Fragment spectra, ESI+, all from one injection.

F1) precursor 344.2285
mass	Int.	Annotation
85.0295	0.04
87.0445	1.00	C4H7O2+
89.0610	0.28
102.0919	0.43
131.0714	0.06
133.0863	0.10
140.0695	0.07
153.0559	0.05
157.0875	0.06
175.0987	0.44	C11H13NO+•
176.1014	0.06
180.1104	0.05
181.0866	0.04	C10H13O3+
181.8734	0.05
230.1060	0.05
263.1520	0.21
ID: Tentative composition C14H34NO8+. This scan alone may not settle the call. RT 77 s.

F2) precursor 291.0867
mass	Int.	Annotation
123.0441	0.55	C7H7O2+
124.0489	0.04
136.0773	0.04
139.0388	1.00	C7H7O3+
140.0423	0.08
147.0439	0.17	C9H7O2+
151.0408	0.04
161.0617	0.05
165.0545	0.18	C9H9O3+
167.1091	0.05
182.0809	0.05
207.0649	0.10	C11H11O4+ loss of C4H4O2
247.1117	0.05
259.1148	0.65
260.1227	0.08
291.0884	0.08	C15H15O6+ (precursor)
ID: Likely epicatechin, Oc1cc(O)c2c(c1)OC(c1ccc(O)c(O)c1)C(O)C2 (C15H14O6, [M+H]+). Likely class: Flavonoids. RT 84 s.
Chance of each structure for C15H14O6 [M+H]+: epicatechin, Oc1cc(O)c2c(c1)OC(c1ccc(O)c(O)c1)C(O)C2 (0.82) | Oc1cc(O)c(CC2OC2c2ccc(O)c(O)c2)c(O)c1 (0.03) | not listed (0.15)

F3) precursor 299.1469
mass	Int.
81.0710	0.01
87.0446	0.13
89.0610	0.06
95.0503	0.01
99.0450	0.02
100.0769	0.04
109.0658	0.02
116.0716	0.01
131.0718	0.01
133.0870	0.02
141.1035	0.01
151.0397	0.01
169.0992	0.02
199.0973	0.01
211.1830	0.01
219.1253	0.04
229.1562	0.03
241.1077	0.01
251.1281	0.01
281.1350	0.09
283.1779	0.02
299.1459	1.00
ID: By mass alone: 87.0446 C4H7O2+. RT 78 s.

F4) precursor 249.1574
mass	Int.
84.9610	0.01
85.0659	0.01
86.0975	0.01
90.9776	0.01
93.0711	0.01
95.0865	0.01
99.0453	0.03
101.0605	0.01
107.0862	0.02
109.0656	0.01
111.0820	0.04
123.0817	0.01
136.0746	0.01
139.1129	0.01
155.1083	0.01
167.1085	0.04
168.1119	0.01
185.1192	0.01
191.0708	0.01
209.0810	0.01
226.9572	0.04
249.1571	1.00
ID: Ion formula C12H22N2NaO2+; adduct and structure open. This scan alone may not settle the call. RT 75 s.

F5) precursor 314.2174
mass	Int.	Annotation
87.0445	1.00	C4H7O2+
105.0350	0.16
131.0720	0.16
149.0596	0.88	C9H9O2+
150.0641	0.06
159.0671	0.09
175.0989	0.09
176.0943	0.13
216.1229	0.56	C10H18NO4+ loss of C3H14O3
219.1225	0.26	C10H19O5+ loss of C3H13NO2
237.1369	0.19
ID: Tentative composition C13H32NO7+. This ion alone may not settle the call. RT 73 s.

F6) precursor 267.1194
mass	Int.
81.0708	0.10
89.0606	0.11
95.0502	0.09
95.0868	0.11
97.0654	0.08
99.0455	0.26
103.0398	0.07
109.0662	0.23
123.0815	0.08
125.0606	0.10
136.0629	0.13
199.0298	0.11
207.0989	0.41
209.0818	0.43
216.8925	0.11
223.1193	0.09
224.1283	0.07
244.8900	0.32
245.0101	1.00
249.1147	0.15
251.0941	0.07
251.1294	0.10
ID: Neutral losses: C2H4O2 to 207.0989. By mass alone: 97.0654 C6H9O+. RT 78 s.

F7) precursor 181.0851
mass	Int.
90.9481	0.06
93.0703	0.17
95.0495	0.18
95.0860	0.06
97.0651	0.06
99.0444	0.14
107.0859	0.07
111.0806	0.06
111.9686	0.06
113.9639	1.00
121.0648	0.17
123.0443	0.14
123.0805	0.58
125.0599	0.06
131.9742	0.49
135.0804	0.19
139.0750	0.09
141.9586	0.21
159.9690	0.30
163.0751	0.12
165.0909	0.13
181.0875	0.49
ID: Tentative composition C10H13O3+. RT 79 s.

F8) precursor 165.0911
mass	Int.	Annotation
84.9602	0.21
95.0859	0.09	C7H11+ loss of C3H2O2
102.9706	0.05
107.0857	0.05	C8H11+ loss of C2H2O2
109.0649	0.06	C7H9O+ loss of C3H4O
119.0492	0.04	C8H7O+ loss of C2H6O
119.0857	0.04	C9H11+ loss of CH2O2
120.0809	0.06
123.0805	1.00	C8H11O+ loss of C2H2O
124.0853	0.11
141.9787	0.11
142.9671	0.06
147.0439	0.17
148.1118	0.11
165.0909	0.06	C10H13O2+ (precursor)
ID: Likely formula C10H12O2 ([M+H]+, ion C10H13O2+). RT 75 s.

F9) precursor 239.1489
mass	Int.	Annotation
89.0602	1.00	C4H9O2+
93.0710	0.05
95.0504	0.07
95.0868	0.05
99.0455	0.06
107.0715	0.05
109.0660	0.05
123.0818	0.05
133.0859	0.44
135.0818	0.04
151.0766	0.04
151.0979	0.06
163.0769	0.05
177.1124	0.07	C8H17O4+ loss of C2H6O2
179.0701	0.10
181.0878	0.07
193.0883	0.06
194.9432	0.14
195.1225	0.40	C8H19O5+ loss of C2H4O
217.9592	0.09
221.0834	0.09
239.1516	0.08	C10H23O6+ (precursor)
ID: Likely pentaethylene glycol, OCCOCCOCCOCCOCCO (C10H22O6, [M+H]+). RT 78 s.
Chance of each structure for C10H22O6 [M+H]+: pentaethylene glycol, OCCOCCOCCOCCOCCO (0.74) | not listed (0.26)

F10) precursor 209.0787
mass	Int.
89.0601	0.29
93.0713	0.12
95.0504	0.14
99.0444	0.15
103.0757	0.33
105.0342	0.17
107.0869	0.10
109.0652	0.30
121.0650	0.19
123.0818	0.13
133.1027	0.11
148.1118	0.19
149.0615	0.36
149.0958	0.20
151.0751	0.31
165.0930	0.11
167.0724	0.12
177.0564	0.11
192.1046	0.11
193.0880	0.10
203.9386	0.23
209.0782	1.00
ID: Tentative composition C9H14NaO4+. This scan alone may not settle the call. RT 76 s.

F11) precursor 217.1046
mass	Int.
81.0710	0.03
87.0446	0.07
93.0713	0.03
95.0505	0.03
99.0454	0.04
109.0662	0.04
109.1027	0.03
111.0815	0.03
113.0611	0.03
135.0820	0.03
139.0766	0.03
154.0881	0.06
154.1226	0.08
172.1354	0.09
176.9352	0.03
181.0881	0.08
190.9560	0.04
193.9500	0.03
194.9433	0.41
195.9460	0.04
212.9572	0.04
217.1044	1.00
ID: Likely inorganic or metal-containing ion. This scan alone may not settle the call. RT 78 s.

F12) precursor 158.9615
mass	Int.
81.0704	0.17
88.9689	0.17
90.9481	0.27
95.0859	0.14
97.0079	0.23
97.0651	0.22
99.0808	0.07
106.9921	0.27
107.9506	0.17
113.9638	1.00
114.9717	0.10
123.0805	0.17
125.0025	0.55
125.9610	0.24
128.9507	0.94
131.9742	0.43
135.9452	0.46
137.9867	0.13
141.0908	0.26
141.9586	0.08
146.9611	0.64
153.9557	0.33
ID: Likely inorganic or metal-containing ion. RT 79 s.

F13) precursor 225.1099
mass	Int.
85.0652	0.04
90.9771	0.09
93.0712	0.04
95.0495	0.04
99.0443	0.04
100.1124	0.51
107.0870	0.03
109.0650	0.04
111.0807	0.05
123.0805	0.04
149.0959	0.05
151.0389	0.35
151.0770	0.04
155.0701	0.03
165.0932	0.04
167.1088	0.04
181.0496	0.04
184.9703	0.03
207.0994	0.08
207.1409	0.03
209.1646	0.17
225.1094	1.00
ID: Likely formula C10H18O4 ([M+Na]+, ion C10H18NaO4+). Much of the strong signal is not assigned to this ion. RT 75 s.

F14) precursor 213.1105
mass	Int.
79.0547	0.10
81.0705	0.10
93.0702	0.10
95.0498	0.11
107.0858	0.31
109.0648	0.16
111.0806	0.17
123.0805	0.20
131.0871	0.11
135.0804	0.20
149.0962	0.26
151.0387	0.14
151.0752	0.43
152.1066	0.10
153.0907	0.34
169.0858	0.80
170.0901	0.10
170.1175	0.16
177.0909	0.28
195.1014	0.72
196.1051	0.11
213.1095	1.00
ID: Tentative composition C9H18NaO4+. This spectrum alone may not be enough to confirm it. RT 80 s.

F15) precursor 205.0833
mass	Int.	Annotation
95.0869	0.04
105.0710	0.03
109.0663	0.05
118.0664	0.04
119.0867	0.03
123.0819	0.05
144.0826	0.05
146.0600	0.25
147.0416	0.76	C7H8NaO2+ loss of C3H6O
147.0821	0.05
148.0467	0.08
149.0962	0.10
163.9415	0.03
178.0497	0.13
181.9532	0.03
188.0704	0.38
189.0765	0.06
205.0833	1.00	C10H14NaO3+ (precursor)
ID: Likely formula C10H14O3 ([M+Na]+, ion C10H14NaO3+). This ion alone may not settle the call. RT 83 s.

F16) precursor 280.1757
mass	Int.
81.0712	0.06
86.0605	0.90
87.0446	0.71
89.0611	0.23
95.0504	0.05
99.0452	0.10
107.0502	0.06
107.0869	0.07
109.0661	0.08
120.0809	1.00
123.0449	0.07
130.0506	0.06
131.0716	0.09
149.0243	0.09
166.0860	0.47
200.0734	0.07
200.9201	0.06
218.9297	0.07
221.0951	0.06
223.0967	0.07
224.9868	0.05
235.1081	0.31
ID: By mass alone: 87.0446 C4H7O2+, 86.0605 C4H8NO+. Ranked ion formulas (unconfirmed): C12H26NO6+, score 0.40. RT 74 s.

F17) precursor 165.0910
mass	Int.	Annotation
84.9602	0.14
95.0859	0.07	C7H11+ loss of C3H2O2
107.0858	0.05	C8H11+ loss of C2H2O2
109.0651	0.07	C7H9O+ loss of C3H4O
123.0806	1.00	C8H11O+ loss of C2H2O
124.0839	0.11
141.9786	0.06
165.0908	0.05	C10H13O2+ (precursor)
ID: Likely formula C10H12O2 ([M+H]+, ion C10H13O2+). RT 82 s.

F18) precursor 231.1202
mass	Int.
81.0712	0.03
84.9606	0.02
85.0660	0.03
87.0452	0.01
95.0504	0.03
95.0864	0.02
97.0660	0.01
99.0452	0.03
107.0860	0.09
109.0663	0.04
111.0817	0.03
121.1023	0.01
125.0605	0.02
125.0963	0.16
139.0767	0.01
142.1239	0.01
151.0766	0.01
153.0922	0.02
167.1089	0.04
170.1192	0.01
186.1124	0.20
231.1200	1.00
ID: Ion formula C9H20NaO5+; adduct and structure open. This ion alone may not settle the call. RT 85 s.

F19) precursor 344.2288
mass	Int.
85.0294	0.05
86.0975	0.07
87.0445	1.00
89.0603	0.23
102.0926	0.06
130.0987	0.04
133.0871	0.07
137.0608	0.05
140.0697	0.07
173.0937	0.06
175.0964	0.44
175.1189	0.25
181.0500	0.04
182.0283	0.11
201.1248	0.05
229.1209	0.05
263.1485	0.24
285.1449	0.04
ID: By mass alone: 89.0603 C4H9O2+, 87.0445 C4H7O2+. RT 84 s.

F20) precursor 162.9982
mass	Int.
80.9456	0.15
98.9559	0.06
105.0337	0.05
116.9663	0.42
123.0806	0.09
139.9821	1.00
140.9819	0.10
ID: Likely inorganic or metal-containing ion. RT 73 s.

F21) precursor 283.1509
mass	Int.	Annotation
89.0602	0.10	C4H9O2+
95.0503	0.01
99.0449	0.01	C5H7O2+
109.0659	0.01
123.0818	0.01
133.0859	0.07
151.0982	0.01
177.1143	0.01
225.1095	0.02	C10H18NaO4+ loss of C3H6O
239.1266	0.01
239.1487	0.14
252.1364	0.01
265.1083	0.01
265.1413	0.02	C13H22NaO4+ loss of H2O
283.1509	1.00	C13H24NaO5+ (precursor)
ID: Tentative composition C13H24NaO5+. This spectrum alone may not be enough to confirm it. RT 84 s.

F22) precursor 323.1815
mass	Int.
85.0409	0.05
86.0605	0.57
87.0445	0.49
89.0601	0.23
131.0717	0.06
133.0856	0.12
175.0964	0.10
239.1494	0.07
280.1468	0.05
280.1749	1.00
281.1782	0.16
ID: By mass alone: 89.0601 C4H9O2+, 87.0445 C4H7O2+, 86.0605 C4H8NO+. Ranked ion formulas (unconfirmed): C13H27N2O7+, score 0.40. RT 74 s.

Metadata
Source given for the study: environmental samples
Instrument: Q Exactive
Setting: roommates apartment
Extract: 50% ethanol swab
Material: surface swab
Data set: MS Human Habitat Group 4
Keywords: Room, floor, furniture, environment
